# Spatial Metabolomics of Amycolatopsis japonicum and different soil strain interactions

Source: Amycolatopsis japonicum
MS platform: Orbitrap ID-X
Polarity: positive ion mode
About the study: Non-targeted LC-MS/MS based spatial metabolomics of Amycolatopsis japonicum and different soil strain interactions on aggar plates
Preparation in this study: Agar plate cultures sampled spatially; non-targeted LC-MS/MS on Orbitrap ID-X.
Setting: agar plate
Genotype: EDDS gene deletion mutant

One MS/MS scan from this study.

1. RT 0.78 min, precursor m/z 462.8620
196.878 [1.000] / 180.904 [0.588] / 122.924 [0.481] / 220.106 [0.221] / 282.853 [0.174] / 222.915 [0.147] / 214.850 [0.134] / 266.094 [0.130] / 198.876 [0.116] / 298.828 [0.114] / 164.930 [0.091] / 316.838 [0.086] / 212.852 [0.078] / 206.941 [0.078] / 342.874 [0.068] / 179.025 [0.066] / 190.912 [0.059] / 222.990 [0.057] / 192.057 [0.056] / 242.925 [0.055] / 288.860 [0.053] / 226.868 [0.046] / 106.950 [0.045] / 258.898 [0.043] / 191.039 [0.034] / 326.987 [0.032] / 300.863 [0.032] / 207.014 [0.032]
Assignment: Likely inorganic or metal-containing ion. Confidence 0.80.
